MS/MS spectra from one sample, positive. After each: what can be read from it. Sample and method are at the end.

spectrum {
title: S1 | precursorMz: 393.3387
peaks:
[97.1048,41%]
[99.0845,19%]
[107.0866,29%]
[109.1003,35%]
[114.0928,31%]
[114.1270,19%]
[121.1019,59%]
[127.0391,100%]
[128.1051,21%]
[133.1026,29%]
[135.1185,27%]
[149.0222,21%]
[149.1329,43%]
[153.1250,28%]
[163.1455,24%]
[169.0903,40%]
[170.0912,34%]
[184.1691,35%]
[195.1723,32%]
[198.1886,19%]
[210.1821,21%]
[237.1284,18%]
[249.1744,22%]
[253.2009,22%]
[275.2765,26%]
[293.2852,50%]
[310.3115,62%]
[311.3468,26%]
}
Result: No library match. No formula scored well. Low-mass fragments fit 149.1329 C11H17+, 121.1019 C9H13+, 114.1270 C7H16N+, 107.0866 C8H11+. Retention time: 8.9 min.

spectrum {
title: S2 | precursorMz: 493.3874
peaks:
[147.1156,6%]
[156.9558,6%]
[163.1503,7%]
[180.1167,7%]
[197.1647,6%]
[215.1863,6%]
[267.0995,6%]
[269.1403,10%]
[270.1356,10%]
[271.2304,8%]
[283.1403,6%]
[295.2295,6%]
[299.9609,10%]
[301.0837,9%]
[305.2377,8%]
[307.7659,7%]
[363.8153,6%]
[381.2616,100%] C20H38NaO5+
[381.8085,13%]
[382.0122,6%]
[382.2621,40%]
[382.3568,7%]
[390.3810,6%]
[408.7567,7%]
[410.4183,6%]
[434.3990,9%]
[476.4013,7%]
[493.3881,87%] precursor
}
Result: Likely formula C28H54O5 ([M+Na]+, ion C28H54NaO5+). A better scan would help confirm this. Retention time: 9.5 min.
Structure candidates for C28H54O5 [M+Na]+, most likely first: 2-ethylhexyl 6-[6-(2-ethylhexoxy)-6-oxohexoxy]hexanoate, CCCCC(CC)COC(=O)CCCCCOCCCCCC(=O)OCC(CC)CCCC, p=17%; something else, p=83%

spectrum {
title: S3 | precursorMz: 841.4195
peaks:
[107.0488,44%] C7H7O+
[149.0561,10%]
[151.1084,8%]
[159.0806,8%] C11H11O+
[163.0920,15%]
[163.1126,39%] C11H15O+
[175.0921,8%]
[205.1227,8%] C13H17O2+
[207.1233,7%] C9H19O5+
[219.1765,13%]
[267.1210,14%] C14H19O5+
[308.1285,7%]
[309.2708,7%]
[313.1880,7%] C13H29O8+
[321.1696,15%] C18H25O5+
[415.1785,25%] C16H31O12+
[419.2665,7%] C21H39O8+
[426.3622,7%]
[458.2015,8%]
[471.2367,9%] C27H35O7+
[563.2274,100%] C32H35O9+
[564.2135,27%]
[619.2855,79%] C36H43O9+
[620.2784,11%]
[620.3161,14%]
[621.2987,10%]
[675.3522,20%]
[839.5739,9%]
}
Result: [M+H]+ of C49H60O12; best candidate, uncertain: CC(C)(C)c1cc(CCC(=O)OCC(COC(=O)CCc2ccc(O)cc2)(COC(=O)CCc2ccc(O)cc2)COC(=O)CCc2ccc(O)cc2)cc(C(C)(C)C)c1O. Class: Carboxylic acids and derivatives. A better scan would help confirm this. Retention time: 9.8 min.
Structure candidates for C49H60O12 [M+H]+, most likely first: CC(C)(C)c1cc(CCC(=O)OCC(COC(=O)CCc2ccc(O)cc2)(COC(=O)CCc2ccc(O)cc2)COC(=O)CCc2ccc(O)cc2)cc(C(C)(C)C)c1O, p=59%; something else, p=41%

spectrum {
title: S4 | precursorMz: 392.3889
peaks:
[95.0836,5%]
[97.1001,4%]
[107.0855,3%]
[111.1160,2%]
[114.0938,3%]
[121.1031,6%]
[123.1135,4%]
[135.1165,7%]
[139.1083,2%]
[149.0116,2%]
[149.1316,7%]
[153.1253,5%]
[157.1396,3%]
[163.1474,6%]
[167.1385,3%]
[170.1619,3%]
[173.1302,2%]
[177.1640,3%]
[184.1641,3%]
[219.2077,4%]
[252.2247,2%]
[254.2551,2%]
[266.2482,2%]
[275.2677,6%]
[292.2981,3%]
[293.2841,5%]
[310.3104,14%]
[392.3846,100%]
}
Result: Tentative composition C26H50NO+. A better scan would help confirm this. Retention time: 8.9 min.

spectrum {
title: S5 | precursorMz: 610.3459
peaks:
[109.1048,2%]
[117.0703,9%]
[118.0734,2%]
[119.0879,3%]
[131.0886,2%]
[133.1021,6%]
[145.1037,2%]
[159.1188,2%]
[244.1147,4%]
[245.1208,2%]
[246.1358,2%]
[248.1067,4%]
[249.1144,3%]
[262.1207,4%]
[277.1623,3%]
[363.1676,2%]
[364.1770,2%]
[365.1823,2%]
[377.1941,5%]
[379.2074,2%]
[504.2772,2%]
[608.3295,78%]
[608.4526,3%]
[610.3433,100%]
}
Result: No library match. No formula scored well. Low-mass fragments fit 133.1021 C10H13+, 117.0703 C9H9+. Retention time: 8.7 min.

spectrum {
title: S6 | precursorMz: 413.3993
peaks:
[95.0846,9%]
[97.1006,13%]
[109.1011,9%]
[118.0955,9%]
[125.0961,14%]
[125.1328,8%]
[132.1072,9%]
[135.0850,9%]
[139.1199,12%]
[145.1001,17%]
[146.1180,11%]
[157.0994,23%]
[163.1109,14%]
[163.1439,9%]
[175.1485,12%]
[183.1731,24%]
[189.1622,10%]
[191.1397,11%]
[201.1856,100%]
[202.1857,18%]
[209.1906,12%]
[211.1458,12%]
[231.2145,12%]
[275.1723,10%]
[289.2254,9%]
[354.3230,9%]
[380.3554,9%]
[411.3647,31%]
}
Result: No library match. No formula scored well. Low-mass fragments fit 125.1328 C9H17+, 109.1011 C8H13+, 97.1006 C7H13+. Retention time: 9.1 min.

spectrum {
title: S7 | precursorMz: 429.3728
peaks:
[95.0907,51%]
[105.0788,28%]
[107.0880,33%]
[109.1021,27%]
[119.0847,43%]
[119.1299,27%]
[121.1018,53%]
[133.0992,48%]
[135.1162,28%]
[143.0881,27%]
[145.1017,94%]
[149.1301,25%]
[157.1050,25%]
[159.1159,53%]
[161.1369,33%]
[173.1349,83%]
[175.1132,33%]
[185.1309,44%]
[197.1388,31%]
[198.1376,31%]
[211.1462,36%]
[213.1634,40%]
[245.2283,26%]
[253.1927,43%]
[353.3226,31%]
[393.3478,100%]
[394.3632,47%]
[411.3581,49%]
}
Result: Ion formula C29H49O2+; adduct and structure open. Much of the strong signal is not assigned to this ion. Retention time: 9.6 min.

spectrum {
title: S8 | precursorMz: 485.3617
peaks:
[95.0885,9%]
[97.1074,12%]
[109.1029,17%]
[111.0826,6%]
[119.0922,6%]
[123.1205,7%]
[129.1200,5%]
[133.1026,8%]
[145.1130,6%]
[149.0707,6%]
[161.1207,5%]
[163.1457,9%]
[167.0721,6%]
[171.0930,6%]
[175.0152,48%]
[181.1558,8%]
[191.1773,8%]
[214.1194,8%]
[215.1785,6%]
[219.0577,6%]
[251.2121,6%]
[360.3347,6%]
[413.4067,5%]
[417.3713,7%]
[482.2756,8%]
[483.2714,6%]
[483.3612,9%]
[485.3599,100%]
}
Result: Tentative composition C31H49O4+. Retention time: 8.6 min.

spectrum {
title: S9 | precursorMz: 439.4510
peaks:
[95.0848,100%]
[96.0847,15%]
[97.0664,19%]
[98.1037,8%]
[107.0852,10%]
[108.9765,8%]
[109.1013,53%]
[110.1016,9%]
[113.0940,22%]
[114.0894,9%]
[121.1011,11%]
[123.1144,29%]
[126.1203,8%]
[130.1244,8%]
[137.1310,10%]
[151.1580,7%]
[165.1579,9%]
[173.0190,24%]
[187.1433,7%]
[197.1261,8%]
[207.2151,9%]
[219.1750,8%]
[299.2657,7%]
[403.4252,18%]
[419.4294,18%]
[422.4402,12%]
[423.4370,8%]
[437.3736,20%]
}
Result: Tentative composition C29H59O2+. Retention time: 9.0 min.

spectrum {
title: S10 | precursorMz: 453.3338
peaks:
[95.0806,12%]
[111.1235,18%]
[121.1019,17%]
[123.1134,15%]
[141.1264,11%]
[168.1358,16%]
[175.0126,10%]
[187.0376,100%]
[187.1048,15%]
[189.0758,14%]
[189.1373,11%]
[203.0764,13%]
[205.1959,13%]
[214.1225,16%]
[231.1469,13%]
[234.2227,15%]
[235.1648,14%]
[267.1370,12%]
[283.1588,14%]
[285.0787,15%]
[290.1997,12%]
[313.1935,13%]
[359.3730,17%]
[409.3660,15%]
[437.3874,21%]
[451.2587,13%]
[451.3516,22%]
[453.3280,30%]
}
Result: Tentative composition C28H46NaO3+. This ion alone may not settle the call. Much of the strong signal is not assigned to this ion. Retention time: 9.3 min.

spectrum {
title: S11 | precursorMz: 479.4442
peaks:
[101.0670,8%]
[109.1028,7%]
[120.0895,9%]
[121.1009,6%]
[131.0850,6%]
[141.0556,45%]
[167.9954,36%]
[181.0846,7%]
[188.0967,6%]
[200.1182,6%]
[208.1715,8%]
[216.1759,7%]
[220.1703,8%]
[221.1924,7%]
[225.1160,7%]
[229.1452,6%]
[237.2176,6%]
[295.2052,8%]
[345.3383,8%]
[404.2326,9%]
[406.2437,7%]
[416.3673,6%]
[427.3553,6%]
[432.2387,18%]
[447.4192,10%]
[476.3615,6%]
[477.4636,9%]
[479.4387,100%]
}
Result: Ion formula C29H60NaO3+; adduct and structure open. This ion alone may not settle the call. Retention time: 9.4 min.

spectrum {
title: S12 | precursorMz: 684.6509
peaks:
[119.0851,7%] C9H11+
[123.1238,6%]
[146.1193,8%]
[163.1090,8%]
[198.2144,5%]
[213.0819,6%]
[252.2670,13%] C17H34N+
[257.2200,6%]
[264.2706,49%] C18H34N+
[265.2549,23%]
[270.2767,9%] C17H36NO+
[278.2192,5%]
[282.2818,100%]
[283.2808,18%]
[300.2871,72%] C18H38NO2+
[301.2885,11%]
[313.7476,5%]
[318.2913,8%]
[318.3094,6%]
[319.3127,6%]
[411.3608,6%]
[648.6440,22%]
[649.6432,17%]
[650.6624,5%]
[666.6443,51%] C42H84NO4+ loss of H2O
[667.6454,32%]
[668.6661,6%]
[681.4891,5%]
}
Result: Ion formula C42H86NO5+; adduct and structure open. Retention time: 9.4 min.

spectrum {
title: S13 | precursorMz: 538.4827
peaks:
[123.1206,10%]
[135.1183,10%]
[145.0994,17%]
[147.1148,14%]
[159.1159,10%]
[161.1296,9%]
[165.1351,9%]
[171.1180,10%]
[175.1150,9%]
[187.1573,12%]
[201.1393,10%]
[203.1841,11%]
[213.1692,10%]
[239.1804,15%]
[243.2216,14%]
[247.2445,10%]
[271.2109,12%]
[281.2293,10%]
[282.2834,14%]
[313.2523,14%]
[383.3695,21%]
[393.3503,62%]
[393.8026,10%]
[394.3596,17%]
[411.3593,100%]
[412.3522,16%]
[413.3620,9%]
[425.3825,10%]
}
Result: Tentative composition C33H64NO4+. Much of the strong signal is not assigned to this ion. Retention time: 9.6 min.

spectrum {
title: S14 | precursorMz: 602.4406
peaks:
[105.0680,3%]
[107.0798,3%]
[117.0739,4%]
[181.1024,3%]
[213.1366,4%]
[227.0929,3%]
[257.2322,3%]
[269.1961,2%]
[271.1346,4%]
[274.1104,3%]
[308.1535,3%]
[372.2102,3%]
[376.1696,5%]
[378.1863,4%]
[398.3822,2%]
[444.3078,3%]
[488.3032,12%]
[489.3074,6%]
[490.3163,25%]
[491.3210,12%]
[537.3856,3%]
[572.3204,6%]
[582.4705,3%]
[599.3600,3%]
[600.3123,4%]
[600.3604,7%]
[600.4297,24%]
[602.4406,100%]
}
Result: Tentative composition C34H61NNaO6+. A better scan would help confirm this. Retention time: 8.9 min.

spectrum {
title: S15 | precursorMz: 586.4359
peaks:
[133.0983,4%]
[149.1284,3%]
[223.1278,3%]
[258.1312,5%]
[286.0910,3%]
[286.1733,4%]
[288.1605,3%]
[290.9438,3%]
[307.1476,3%]
[310.9984,4%]
[333.3217,3%]
[336.2364,3%]
[342.2206,3%]
[362.1826,9%]
[363.1586,3%]
[363.1940,3%]
[370.2005,4%]
[418.2522,43%] C24H37NO3P+
[419.2565,5%]
[421.2250,3%]
[474.3158,100%] C28H45NO3P+
[474.5284,4%]
[475.3178,42%]
[476.3188,8%]
[530.3755,35%] C32H53NO3P+ loss of C4H8
[531.3794,19%]
[558.0223,8%]
[559.0137,3%]
}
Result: Likely formula C36H60NO3P ([M+H]+, ion C36H61NO3P+). A better scan would help confirm this. Retention time: 9.8 min.
Structure candidates for C36H60NO3P [M+H]+, most likely first: CCCCN(CCCC)P(=O)(Oc1ccc(C(C)(C)C)cc1C(C)(C)C)Oc1ccc(C(C)(C)C)cc1C(C)(C)C (in silico), p=9%; CC(C)(C)c1cc(C(C)(C)C)c(OP(N)(=O)Oc2c(C(C)(C)C)cc(C(C)(C)C)cc2C(C)(C)C)c(C(C)(C)C)c1 (in silico), p=3%; something else, p=88%

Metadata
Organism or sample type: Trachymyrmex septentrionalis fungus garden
MS platform: maXis
Preparation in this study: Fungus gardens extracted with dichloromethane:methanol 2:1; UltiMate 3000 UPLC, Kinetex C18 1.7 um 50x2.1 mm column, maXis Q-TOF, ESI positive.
Study design: Fungus garden extracts from Trachymyrmex septentrionalis ant colonies were profiled by LC-MS/MS to test an ion identity networking workflow. The design is observational across colonies, with methanol blanks and a standard mix.
Sample: extract: dichloromethane-methanol 2:1; material: fungus garden; latitude and longitude as deposited: 34.92 N, 79.35 W; method: reverse phase C18, ESI positive, maXis Q-TOF
Study: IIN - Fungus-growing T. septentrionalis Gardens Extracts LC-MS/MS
